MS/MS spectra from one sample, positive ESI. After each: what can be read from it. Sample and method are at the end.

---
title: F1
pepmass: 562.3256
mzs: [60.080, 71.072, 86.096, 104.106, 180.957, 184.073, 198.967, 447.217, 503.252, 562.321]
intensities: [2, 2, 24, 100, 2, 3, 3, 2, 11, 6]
Tentatively the lipid LPC 18:0 (C26H54NO7P, [M+K]+). tR 13.7 min.
Annotated peaks: 86.096 C5H12N+; 104.106 C5H14NO+; 503.252 C23H45KO7P+; 562.321 C26H54KNO7P+ precursor

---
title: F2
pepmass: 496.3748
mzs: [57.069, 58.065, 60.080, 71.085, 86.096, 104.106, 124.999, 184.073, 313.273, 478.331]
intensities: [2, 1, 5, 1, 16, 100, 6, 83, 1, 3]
Tentatively the lipid LPC O-17:0 (C25H54NO6P, [M+H]+). tR 13.7 min.
Annotated peaks: 60.080 C3H10N+; 86.096 C5H12N+; 104.106 C5H14NO+; 124.999 C2H6O4P+; 184.073 C5H15NO4P+

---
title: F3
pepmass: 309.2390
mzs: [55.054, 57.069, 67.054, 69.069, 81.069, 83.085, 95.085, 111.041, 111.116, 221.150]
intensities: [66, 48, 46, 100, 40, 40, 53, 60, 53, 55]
Fragments with one fitting formula: 111.116 C8H15+, 95.085 C7H11+, 83.085 C6H11+, 81.069 C6H9+, 69.069 C5H9+, 67.054 C5H7+, 57.069 C4H9+, 55.054 C4H7+. No formula scored well. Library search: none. tR 13.9 min.

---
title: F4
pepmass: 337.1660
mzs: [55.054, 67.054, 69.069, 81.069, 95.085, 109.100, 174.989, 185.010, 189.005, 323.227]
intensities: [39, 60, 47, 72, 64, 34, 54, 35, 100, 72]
Reads as nickel adduct ion (NiC18H31O2+). A better scan would help confirm this. tR 13.9 min.

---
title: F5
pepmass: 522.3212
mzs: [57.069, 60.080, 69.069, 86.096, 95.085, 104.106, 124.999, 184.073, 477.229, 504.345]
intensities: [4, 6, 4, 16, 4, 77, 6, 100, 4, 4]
Fragments with one fitting formula: 104.106 C5H14NO+, 86.096 C5H12N+, 60.080 C3H10N+. Often a marker: 104.106 (choline); isomers are possible. No formula scored well. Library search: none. tR 13.7 min.

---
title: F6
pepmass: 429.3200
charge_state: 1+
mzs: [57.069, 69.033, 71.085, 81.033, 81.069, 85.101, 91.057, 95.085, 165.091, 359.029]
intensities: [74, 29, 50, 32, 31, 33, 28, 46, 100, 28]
Ion C24H45O6+, likely [M+H]+ of C24H44O6; structure open. tR 13.8 min.
Annotated peaks: 57.069 C4H9+; 69.033 C4H5O+; 71.085 C5H11+; 81.033 C5H5O+; 81.069 C6H9+; 85.101 C6H13+; 95.085 C7H11+; 165.091 C10H13O2+
Structure candidates for C24H44O6 [M+H]+, most likely first: Stearolac, CCCCCCCCCCCCCCCCCC(=O)OC(C)C(=O)OC(C)C(=O)O 0.35; other 0.65

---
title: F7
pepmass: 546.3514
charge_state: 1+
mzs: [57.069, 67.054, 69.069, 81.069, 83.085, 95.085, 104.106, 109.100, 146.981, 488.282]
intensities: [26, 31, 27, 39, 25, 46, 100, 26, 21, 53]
Ion C26H54NNaO7P+, likely [M+Na]+ of C26H54NO7P; structure open. Likely class: Glycerophospholipids. tR 13.9 min.
Annotated peaks: 57.069 C4H9+; 67.054 C5H7+; 69.069 C5H9+; 81.069 C6H9+; 83.085 C6H11+; 95.085 C7H11+; 104.106 C5H14NO+; 109.100 C8H13+; 146.981 C2H5NaO4P+

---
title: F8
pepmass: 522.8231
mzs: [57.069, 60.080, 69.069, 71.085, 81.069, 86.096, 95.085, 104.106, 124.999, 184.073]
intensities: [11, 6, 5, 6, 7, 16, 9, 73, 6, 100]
Fragments with one fitting formula: 104.106 C5H14NO+, 95.085 C7H11+, 86.096 C5H12N+, 81.069 C6H9+, 71.085 C5H11+, 69.069 C5H9+, 60.080 C3H10N+, 57.069 C4H9+. Often a marker: 104.106 (choline); isomers are possible. No formula scored well. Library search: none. tR 13.8 min.

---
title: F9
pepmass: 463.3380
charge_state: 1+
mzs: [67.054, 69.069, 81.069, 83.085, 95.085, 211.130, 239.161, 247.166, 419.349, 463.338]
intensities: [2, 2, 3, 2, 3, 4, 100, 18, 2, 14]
No formula scored well. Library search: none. tR 13.9 min.

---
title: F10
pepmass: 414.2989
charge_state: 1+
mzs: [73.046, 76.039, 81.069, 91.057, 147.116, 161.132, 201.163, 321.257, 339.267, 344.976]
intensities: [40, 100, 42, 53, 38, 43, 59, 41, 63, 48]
[M+H-2H2O]+ of C26H43NO5; probably glycodeoxycholic acid, CC(CCC(=O)NCC(=O)O)C1CCC2C3CCC4CC(O)CCC4(C)C3CC(O)C12C or a near isomer. Likely class: Steroids and steroid derivatives. tR 13.9 min.
Annotated peaks: 76.039 C2H6NO2+; 81.069 C6H9+; 147.116 C11H15+; 161.132 C12H17+; 201.163 C15H21+; 321.257 C24H33+
Structure candidates, most likely first: glycodeoxycholic acid, CC(CCC(=O)NCC(=O)O)C1CCC2C3CCC4CC(O)CCC4(C)C3CC(O)C12C as [M+H-2H2O]+ 0.27; Glycoursodeoxycholic acid, CC(CCC(=O)NCC(=O)O)C1CCC2C3C(O)CC4CC(O)CCC4(C)C3CCC12C as [M+H-2H2O]+ 0.05; CC(CCC(=O)NCC(=O)O)C1CCC2C3CC=C4CC(O)CCC4(C)C3CCC12C as [M+H-H2O]+ 0.04; other 0.64

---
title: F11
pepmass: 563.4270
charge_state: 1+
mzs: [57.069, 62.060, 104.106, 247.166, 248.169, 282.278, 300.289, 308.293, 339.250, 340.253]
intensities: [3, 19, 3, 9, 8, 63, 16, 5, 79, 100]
Ion formula probably C32H60NaO6+. This ion alone may not settle the call. Some main peaks are unassigned, so the spectrum may be mixed. tR 13.8 min.

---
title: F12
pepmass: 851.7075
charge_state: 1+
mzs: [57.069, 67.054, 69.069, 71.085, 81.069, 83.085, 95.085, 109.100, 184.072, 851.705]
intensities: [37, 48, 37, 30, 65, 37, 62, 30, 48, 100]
Fragments with one fitting formula: 109.100 C8H13+, 95.085 C7H11+, 83.085 C6H11+, 81.069 C6H9+, 71.085 C5H11+, 69.069 C5H9+, 67.054 C5H7+, 57.069 C4H9+. No formula scored well. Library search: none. tR 13.9 min.

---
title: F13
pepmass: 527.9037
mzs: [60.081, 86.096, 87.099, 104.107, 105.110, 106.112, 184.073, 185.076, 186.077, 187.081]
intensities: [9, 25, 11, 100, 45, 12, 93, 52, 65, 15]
Fragments with one fitting formula: 104.107 C5H14NO+, 86.096 C5H12N+, 60.081 C3H10N+. Often a marker: 104.107 (choline); isomers are possible. No formula scored well. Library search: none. tR 13.7 min.

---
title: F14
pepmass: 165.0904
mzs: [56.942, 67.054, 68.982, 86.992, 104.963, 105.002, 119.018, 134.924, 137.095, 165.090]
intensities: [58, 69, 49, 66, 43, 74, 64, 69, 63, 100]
The ion is C10H13O2+. A better scan would help confirm this. tR 13.8 min.

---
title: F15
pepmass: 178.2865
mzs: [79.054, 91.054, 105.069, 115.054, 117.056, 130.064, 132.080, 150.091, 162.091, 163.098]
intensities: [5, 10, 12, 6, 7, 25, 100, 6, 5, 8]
No formula scored well. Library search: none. tR 13.7 min.

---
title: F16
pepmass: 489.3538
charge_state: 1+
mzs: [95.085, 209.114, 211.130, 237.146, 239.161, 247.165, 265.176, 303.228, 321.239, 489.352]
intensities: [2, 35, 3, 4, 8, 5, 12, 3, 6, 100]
Ion formula probably C28H50NaO5+. tR 13.8 min.
Annotated peaks: 95.085 C7H11+; 209.114 C10H18NaO3+; 211.130 C10H20NaO3+; 239.161 C12H24NaO3+; 247.165 C14H24NaO2+; 265.176 C14H26NaO3+; 303.228 C18H32NaO2+; 321.239 C18H34NaO3+; 489.352 C28H50NaO5+ precursor

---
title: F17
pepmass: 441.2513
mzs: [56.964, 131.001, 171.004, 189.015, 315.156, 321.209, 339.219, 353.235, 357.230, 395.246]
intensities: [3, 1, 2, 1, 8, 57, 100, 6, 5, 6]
Ranked ion formulas (unconfirmed): C20H43O6P2+ (score 0.47, explains 79%); C21H37N4O4S+ (score 0.14, explains 76%). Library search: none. tR 13.8 min.

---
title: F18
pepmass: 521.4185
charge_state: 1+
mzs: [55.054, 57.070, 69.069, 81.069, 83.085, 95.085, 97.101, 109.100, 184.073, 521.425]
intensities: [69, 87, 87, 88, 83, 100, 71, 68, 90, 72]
Fragments with one fitting formula: 109.100 C8H13+, 97.101 C7H13+, 95.085 C7H11+, 83.085 C6H11+, 81.069 C6H9+, 69.069 C5H9+, 57.070 C4H9+, 55.054 C4H7+. No formula scored well. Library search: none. tR 13.9 min.

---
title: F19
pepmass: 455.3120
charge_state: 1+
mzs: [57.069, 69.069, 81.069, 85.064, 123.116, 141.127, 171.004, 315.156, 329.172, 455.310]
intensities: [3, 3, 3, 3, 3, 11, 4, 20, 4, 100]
Ion C27H44NaO4+, likely [M+Na]+ of C27H44O4; structure open. Likely class: Benzene and substituted derivatives. tR 13.8 min.
Annotated peaks: 57.069 C4H9+; 69.069 C5H9+; 81.069 C6H9+; 85.064 C5H9O+; 123.116 C9H15+; 141.127 C9H17O+; 455.310 C27H44NaO4+ precursor
Structure candidates for C27H44O4 [M+Na]+, most likely first: 2-O-decyl 1-O-nonyl benzene-1,2-dicarboxylate, CCCCCCCCCCOC(=O)c1ccccc1C(=O)OCCCCCCCCC 0.30; CC(C)CCCCCCCOC(=O)c1ccccc1C(=O)OCCCCCCC(C)C 0.12; 1-O-decyl 2-O-(7-methyloctyl) benzene-1,2-dicarboxylate, CCCCCCCCCCOC(=O)c1ccccc1C(=O)OCCCCCCC(C)C 0.04; 2-O-(8-methylnonyl) 1-O-nonyl benzene-1,2-dicarboxylate, CCCCCCCCCOC(=O)c1ccccc1C(=O)OCCCCCCCC(C)C 0.03; other 0.51

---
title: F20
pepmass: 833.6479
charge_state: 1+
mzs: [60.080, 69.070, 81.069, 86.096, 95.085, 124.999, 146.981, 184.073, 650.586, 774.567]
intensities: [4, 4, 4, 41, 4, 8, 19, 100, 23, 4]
Ion formula probably C47H91N2NaO6P+. tR 13.9 min.
Annotated peaks: 60.080 C3H10N+; 86.096 C5H12N+; 146.981 C2H5NaO4P+

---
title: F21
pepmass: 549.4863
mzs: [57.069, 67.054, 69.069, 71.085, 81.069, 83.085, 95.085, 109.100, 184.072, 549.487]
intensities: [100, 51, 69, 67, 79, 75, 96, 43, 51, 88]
Fragments with one fitting formula: 109.100 C8H13+, 95.085 C7H11+, 83.085 C6H11+, 81.069 C6H9+, 71.085 C5H11+, 69.069 C5H9+, 67.054 C5H7+, 57.069 C4H9+. No formula scored well. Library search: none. tR 13.9 min.

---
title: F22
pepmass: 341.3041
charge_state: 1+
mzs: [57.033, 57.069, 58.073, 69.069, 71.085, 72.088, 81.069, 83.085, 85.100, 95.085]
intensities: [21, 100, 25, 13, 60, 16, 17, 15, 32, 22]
Probably MG 18:0, C21H42O4, as [M+H-H2O]+. tR 13.7 min.
Annotated peaks: 57.033 C3H5O+; 57.069 C4H9+; 69.069 C5H9+; 71.085 C5H11+; 81.069 C6H9+; 83.085 C6H11+; 85.100 C6H13+; 95.085 C7H11+

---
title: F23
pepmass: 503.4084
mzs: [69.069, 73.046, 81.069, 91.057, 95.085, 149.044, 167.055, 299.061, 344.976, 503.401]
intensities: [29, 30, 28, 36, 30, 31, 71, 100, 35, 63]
Fragments with one fitting formula: 149.044 C5H9O5+, 95.085 C7H11+, 81.069 C6H9+, 69.069 C5H9+. No formula scored well. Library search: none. tR 13.8 min.

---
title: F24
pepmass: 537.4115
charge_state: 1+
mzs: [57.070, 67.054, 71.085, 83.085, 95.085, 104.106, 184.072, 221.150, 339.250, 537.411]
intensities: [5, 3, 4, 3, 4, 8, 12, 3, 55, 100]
Fragments with one fitting formula: 104.106 C5H14NO+, 95.085 C7H11+, 71.085 C5H11+, 67.054 C5H7+, 57.070 C4H9+. No formula scored well. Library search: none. tR 13.8 min.

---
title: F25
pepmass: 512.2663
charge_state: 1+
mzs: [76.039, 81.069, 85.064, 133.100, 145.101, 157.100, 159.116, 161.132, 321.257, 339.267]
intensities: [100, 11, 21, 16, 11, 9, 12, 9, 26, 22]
Ion C26H42NO7S+, likely [M+H]+ of C26H41NO7S; structure open. Likely class: Steroids and steroid derivatives. tR 13.8 min.
Annotated peaks: 76.039 C2H6NO2+; 81.069 C6H9+; 85.064 C5H9O+; 133.100 C10H13+; 145.101 C11H13+; 157.100 C12H13+; 159.116 C12H15+; 161.132 C12H17+
Structure candidates, most likely first: CC(CCC(=O)NCC(=O)O)C1CCC2C3CC=C4CC(OS(=O)(=O)O)CCC4(C)C3CCC12C as [M+H]+ 0.16; CC(CCC(=O)NCC(=O)O)C1CCC2C3C(O)CC4CC(OS(=O)(=O)O)CCC4(C)C3CCC12C as [M+H-H2O]+ 0.05; other 0.79

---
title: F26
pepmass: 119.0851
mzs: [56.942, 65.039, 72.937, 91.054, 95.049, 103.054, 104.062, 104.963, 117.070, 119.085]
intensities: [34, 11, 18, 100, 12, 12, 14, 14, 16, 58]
Ion formula probably C9H11+. tR 13.8 min.
Annotated peaks: 65.039 C5H5+; 91.054 C7H7+; 103.054 C8H7+; 104.062 C8H8+•; 119.085 C9H11+ precursor

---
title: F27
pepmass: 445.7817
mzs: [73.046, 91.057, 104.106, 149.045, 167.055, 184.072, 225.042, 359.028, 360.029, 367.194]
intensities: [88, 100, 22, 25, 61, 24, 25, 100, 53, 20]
Reads as siloxane background ion. tR 13.8 min.

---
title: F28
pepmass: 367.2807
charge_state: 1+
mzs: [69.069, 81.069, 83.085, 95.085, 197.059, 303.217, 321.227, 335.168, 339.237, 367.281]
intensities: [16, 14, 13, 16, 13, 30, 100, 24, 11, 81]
Fragments with one fitting formula: 95.085 C7H11+, 83.085 C6H11+, 81.069 C6H9+, 69.069 C5H9+. No formula scored well. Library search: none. tR 13.9 min.

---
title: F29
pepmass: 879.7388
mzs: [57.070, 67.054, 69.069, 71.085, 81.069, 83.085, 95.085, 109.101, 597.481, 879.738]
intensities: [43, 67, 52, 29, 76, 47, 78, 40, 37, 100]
Ion C55H100NaO6+, likely [M+Na]+ of C55H100O6; structure open. Likely class: Glycerolipids. tR 13.9 min.
Annotated peaks: 57.070 C4H9+; 67.054 C5H7+; 69.069 C5H9+; 71.085 C5H11+; 81.069 C6H9+; 83.085 C6H11+; 95.085 C7H11+; 109.101 C8H13+; 597.481 C37H66NaO4+; 879.738 C55H100NaO6+ precursor

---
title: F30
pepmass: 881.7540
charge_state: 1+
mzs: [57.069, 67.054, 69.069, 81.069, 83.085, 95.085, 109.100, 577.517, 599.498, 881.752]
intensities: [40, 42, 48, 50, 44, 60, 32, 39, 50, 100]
Ion C55H102NaO6+, likely [M+Na]+ of C55H102O6; structure open. Likely class: Glycerolipids. tR 13.9 min.
Annotated peaks: 57.069 C4H9+; 67.054 C5H7+; 69.069 C5H9+; 81.069 C6H9+; 83.085 C6H11+; 95.085 C7H11+; 109.100 C8H13+; 577.517 C37H69O4+; 881.752 C55H102NaO6+ precursor

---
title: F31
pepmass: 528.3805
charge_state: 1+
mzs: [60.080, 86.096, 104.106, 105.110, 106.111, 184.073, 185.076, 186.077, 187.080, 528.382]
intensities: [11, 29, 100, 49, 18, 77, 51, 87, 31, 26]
Fragments with one fitting formula: 104.106 C5H14NO+, 86.096 C5H12N+, 60.080 C3H10N+. Often a marker: 104.106 (choline); isomers are possible. No formula scored well. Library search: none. tR 13.7 min.

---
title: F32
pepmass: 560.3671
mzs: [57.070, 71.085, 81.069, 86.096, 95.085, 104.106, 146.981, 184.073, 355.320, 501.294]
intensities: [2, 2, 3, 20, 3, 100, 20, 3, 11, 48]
Tentatively the lipid LPC 19:0 (C27H56NO7P, [M+Na]+). tR 13.9 min.
Annotated peaks: 86.096 C5H12N+; 104.106 C5H14NO+; 146.981 C2H5NaO4P+; 501.294 C24H47NaO7P+

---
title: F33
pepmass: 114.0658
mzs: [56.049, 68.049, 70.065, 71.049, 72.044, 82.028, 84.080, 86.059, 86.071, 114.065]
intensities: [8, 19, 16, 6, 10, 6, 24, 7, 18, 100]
Ion C4H8N3O+, likely [M+H]+ of C4H7N3O; structure open. tR 13.7 min.

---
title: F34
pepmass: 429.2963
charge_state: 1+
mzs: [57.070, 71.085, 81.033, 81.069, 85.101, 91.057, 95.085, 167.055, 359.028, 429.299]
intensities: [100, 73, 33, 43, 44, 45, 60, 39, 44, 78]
Fragments with one fitting formula: 95.085 C7H11+, 85.101 C6H13+, 81.069 C6H9+, 81.033 C5H5O+, 71.085 C5H11+, 57.070 C4H9+. Ranked ion formulas (unconfirmed): C25H42NaO4+ (score 0.25, explains 80%). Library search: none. tR 13.8 min.

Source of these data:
Species: Homo sapiens
Acquired on: Orbitrap Fusion Lumos
Extract: cold ethanol protein precipitation
Material: plasma (NIST SRM 1950)
Method: C18 HSS T3, positive mode
Study: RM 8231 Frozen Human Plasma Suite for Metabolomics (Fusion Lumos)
